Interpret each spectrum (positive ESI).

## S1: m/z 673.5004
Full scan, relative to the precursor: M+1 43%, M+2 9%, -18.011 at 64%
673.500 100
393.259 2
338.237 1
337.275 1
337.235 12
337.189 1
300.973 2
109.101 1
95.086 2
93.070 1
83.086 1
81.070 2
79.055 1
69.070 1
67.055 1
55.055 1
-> Ion formula probably C39H70NaO7+. RT 11.3 min. CE 40.
Peak formulas, by exact mass: 55.055 = C4H7+ | 67.055 = C5H7+ | 69.070 = C5H9+ | 79.055 = C6H7+ | 81.070 = C6H9+ | 83.086 = C6H11+ | 93.070 = C7H9+ | 95.086 = C7H11+ | 109.101 = C8H13+ | 337.235 = C18H34NaO4+ | 337.275 = C21H37O3+ | 673.500 = C39H70NaO7+ (precursor)

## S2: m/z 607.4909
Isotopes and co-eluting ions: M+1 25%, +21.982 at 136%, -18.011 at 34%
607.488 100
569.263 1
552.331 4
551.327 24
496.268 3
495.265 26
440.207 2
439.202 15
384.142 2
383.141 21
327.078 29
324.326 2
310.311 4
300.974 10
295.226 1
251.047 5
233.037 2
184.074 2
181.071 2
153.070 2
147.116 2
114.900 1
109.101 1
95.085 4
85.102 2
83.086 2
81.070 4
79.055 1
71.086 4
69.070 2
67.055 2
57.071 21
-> Small ions: 95.085 C7H11+, 85.102 C6H13+, 83.086 C6H11+, 81.070 C6H9+, 71.086 C5H11+, 69.070 C5H9+, 67.055 C5H7+, 57.071 C4H9+. RT 11.3 min. CE 40.

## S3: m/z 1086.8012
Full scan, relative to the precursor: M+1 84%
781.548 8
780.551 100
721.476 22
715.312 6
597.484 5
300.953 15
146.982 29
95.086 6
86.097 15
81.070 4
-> Small ions: 95.086 C7H11+, 86.097 C5H12N+. RT 11.3 min. CE 40.

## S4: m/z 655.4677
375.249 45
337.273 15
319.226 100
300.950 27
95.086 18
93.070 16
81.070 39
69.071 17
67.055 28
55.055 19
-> Small ions: 95.086 C7H11+, 93.070 C7H9+, 81.070 C6H9+, 69.071 C5H9+, 67.055 C5H7+, 55.055 C4H7+. The spectrum may be mixed. RT 11.3 min. CE 40.

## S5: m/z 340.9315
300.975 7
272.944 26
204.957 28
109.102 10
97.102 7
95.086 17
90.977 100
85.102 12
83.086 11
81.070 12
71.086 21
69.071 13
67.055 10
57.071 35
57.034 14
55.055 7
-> Small ions: 109.102 C8H13+, 97.102 C7H13+, 95.086 C7H11+, 85.102 C6H13+, 83.086 C6H11+, 81.070 C6H9+, 71.086 C5H11+, 69.071 C5H9+, 67.055 C5H7+, 57.071 C4H9+, 57.034 C3H5O+, 55.055 C4H7+. The spectrum may be mixed. RT 11.3 min. CE 40.

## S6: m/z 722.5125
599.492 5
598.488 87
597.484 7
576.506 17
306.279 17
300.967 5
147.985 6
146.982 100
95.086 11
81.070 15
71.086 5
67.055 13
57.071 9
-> Ion formula probably C41H73NO7P+. Another ion of the same compound would help confirm this. The spectrum may be mixed. RT 11.3 min. CE 40.
Peak formulas, by exact mass: 57.071 = C4H9+ | 67.055 = C5H7+ | 71.086 = C5H11+ | 81.070 = C6H9+ | 95.086 = C7H11+ | 306.279 = C20H36NO+

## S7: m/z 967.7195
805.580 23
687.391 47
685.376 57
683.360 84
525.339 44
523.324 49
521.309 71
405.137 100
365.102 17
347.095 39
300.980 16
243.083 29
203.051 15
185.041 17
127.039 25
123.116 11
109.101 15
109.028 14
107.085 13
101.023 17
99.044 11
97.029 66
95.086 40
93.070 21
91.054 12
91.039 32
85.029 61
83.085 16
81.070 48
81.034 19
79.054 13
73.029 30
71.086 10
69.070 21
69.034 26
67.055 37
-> Small ions: 127.039 C6H7O3+, 97.029 C5H5O2+, 95.086 C7H11+, 93.070 C7H9+, 91.039 C3H7O3+, 85.029 C4H5O2+, 83.085 C6H11+, 81.070 C6H9+, 81.034 C5H5O+, 79.054 C6H7+, 73.029 C3H5O2+, 71.086 C5H11+, 69.070 C5H9+, 69.034 C4H5O+, 67.055 C5H7+. The spectrum may be mixed. RT 11.3 min. CE 40.

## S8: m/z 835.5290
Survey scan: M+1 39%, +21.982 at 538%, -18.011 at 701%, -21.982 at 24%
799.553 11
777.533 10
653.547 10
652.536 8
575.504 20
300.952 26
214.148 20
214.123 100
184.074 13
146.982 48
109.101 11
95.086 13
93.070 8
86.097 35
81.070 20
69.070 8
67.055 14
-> Mass differences fit HCl to 799.553. Small ions: 109.101 C8H13+, 95.086 C7H11+, 93.070 C7H9+, 86.097 C5H12N+, 81.070 C6H9+, 69.070 C5H9+, 67.055 C5H7+. RT 11.3 min. CE 40.

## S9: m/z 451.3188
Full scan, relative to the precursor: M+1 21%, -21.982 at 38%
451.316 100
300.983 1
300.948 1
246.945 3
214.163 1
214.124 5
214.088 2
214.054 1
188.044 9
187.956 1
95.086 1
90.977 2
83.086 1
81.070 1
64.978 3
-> Small ions: 95.086 C7H11+, 81.070 C6H9+. RT 11.3 min. CE 40.

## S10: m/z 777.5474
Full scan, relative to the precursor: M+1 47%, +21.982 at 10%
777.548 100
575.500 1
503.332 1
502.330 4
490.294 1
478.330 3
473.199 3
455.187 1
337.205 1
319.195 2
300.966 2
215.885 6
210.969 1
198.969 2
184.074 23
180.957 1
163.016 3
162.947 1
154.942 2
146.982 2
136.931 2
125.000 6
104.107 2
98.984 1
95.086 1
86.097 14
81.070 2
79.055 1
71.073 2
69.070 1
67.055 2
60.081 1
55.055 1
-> Small ions: 104.107 C5H14NO+, 95.086 C7H11+, 86.097 C5H12N+, 81.070 C6H9+, 67.055 C5H7+, 55.055 C4H7+. RT 11.3 min. CE 40.

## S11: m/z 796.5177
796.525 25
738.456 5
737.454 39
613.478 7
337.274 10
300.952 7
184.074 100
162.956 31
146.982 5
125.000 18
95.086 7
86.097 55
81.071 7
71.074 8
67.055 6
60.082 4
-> Small ions: 95.086 C7H11+, 86.097 C5H12N+, 81.071 C6H9+, 67.055 C5H7+. The spectrum may be mixed. RT 11.3 min. CE 40.

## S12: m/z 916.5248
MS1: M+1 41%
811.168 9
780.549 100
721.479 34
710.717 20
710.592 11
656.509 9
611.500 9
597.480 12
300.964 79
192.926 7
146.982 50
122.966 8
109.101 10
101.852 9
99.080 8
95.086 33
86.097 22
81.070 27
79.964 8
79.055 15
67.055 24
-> Ion formula probably C46H78NO17+. A better scan would help confirm this. RT 11.3 min. CE 40.

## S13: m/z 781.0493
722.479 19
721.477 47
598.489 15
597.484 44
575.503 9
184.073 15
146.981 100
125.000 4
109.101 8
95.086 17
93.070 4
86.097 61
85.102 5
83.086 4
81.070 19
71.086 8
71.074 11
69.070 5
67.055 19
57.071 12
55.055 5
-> Small ions: 109.101 C8H13+, 95.086 C7H11+, 86.097 C5H12N+, 81.070 C6H9+, 71.086 C5H11+, 69.070 C5H9+, 67.055 C5H7+, 57.071 C4H9+, 55.055 C4H7+. The spectrum may be mixed. RT 11.3 min. CE 40.

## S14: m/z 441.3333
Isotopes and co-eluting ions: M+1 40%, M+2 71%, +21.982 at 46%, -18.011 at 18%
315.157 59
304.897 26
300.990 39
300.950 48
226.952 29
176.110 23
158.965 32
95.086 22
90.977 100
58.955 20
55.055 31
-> Composition C27H46NaO3+; not identified further. Another ion of the same compound would help confirm this. RT 11.3 min. CE 40.

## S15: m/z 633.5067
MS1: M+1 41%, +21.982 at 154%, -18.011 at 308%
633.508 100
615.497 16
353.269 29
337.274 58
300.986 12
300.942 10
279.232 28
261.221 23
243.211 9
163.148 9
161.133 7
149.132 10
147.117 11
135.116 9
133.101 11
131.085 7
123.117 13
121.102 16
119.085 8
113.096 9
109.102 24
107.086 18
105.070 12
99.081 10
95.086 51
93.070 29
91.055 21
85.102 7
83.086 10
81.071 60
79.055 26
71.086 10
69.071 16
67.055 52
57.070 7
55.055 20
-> Ion formula probably C39H69O6+. RT 11.3 min. CE 40.
Peak formulas, by exact mass: 55.055 = C4H7+ | 57.070 = C4H9+ | 67.055 = C5H7+ | 69.071 = C5H9+ | 71.086 = C5H11+ | 79.055 = C6H7+ | 81.071 = C6H9+ | 83.086 = C6H11+ | 85.102 = C6H13+ | 91.055 = C7H7+ | 93.070 = C7H9+ | 95.086 = C7H11+ | 99.081 = C6H11O+ | 105.070 = C8H9+ | 107.086 = C8H11+ | 109.102 = C8H13+ | 113.096 = C7H13O+ | 119.085 = C9H11+ | 121.102 = C9H13+ | 123.117 = C9H15+ | 131.085 = C10H11+ | 133.101 = C10H13+ | 135.116 = C10H15+ | 147.117 = C11H15+ | 149.132 = C11H17+ | 161.133 = C12H17+ | 163.148 = C12H19+ | 243.211 = C18H27+ | 261.221 = C18H29O+ | 279.232 = C18H31O2+ | 337.274 = C21H37O3+ | 353.269 = C21H37O4+ | 633.508 = C39H69O6+ (precursor)

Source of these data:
Organism or sample type: Triticum aestivum
MS platform: Thermo Q Exactive HF-X Orbitrap
Extract: 80% methanol
Strain: Zhoumai 22
Method: positive polarity, C18
Material: grain
Sample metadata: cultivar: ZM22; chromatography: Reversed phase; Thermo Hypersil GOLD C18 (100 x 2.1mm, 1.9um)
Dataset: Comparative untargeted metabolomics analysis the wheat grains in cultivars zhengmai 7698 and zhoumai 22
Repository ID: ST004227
